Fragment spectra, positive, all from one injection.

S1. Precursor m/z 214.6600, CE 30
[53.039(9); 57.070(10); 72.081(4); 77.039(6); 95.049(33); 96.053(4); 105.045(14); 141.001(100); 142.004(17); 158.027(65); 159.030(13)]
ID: No annotation. The spectrum may be mixed. Observed at 8.9 min.

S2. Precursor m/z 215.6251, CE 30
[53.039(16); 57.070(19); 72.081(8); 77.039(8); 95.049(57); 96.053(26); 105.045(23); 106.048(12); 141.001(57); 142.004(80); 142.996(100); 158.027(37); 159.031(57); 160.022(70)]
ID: Unassigned. Observed at 8.5 min.

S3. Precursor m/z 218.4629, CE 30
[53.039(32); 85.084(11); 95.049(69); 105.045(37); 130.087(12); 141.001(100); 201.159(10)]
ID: No annotation. Observed at 8.8 min.

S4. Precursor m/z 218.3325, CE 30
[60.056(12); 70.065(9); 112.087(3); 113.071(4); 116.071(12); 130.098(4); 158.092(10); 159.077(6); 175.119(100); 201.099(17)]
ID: Not annotated. Observed at 8.5 min.

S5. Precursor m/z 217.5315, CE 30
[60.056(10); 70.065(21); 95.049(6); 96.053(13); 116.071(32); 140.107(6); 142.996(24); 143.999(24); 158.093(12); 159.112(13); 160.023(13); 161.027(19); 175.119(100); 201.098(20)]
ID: No annotation. Observed at 8.5 min.

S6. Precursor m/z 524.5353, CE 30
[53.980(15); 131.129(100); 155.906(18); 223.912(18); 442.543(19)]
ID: Reads as inorganic or metal-containing ion. Observed at 8.8 min.

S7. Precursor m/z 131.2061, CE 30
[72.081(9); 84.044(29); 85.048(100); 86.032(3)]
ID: Unassigned. The spectrum may be mixed. Observed at 8.6 min.

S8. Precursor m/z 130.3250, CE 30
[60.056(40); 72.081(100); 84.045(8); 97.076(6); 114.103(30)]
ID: Not annotated. The spectrum may be mixed. Observed at 8.8 min.

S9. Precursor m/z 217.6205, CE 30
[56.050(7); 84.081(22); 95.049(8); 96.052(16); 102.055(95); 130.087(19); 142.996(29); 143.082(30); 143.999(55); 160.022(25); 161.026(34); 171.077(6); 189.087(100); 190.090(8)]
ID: No annotation. Observed at 8.9 min.

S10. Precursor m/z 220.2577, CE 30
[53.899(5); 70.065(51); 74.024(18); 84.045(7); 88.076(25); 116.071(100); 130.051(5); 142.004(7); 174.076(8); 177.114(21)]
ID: Unknown. Observed at 8.5 min.

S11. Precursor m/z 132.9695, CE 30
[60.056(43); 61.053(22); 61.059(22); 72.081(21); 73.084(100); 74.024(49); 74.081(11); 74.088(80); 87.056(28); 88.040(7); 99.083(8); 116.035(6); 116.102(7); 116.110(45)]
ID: Unassigned. The spectrum may be mixed. Observed at 8.8 min.

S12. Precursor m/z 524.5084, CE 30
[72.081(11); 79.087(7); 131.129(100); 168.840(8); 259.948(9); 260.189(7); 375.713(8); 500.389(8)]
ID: By mass alone: 131.129 C5H15N4+, 72.081 C4H10N+. Observed at 8.8 min.

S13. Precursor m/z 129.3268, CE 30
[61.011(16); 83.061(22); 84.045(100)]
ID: No confident match or formula. Observed at 8.8 min.

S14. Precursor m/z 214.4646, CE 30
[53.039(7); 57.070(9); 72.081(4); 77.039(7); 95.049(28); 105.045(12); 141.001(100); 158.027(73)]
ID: No annotation. The spectrum may be mixed. Observed at 9.3 min.

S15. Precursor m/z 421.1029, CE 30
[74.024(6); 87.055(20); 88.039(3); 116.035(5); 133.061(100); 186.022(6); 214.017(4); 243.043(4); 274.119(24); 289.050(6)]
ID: By mass alone: 87.055 C3H7N2O+, 74.024 C2H4NO2+. Candidate ion formulas, none certain: C17H18ClN6O5+ (94% of fragment height). Observed at 8.7 min.

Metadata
Species: Arabidopsis thaliana
Mass spectrometer: Thermo Q Exactive HF hybrid Orbitrap
Material: plant tissue
Method: HILIC amide, positive mode
Data set: Arabidopsis Nit1 knockout metabolomics
Accession: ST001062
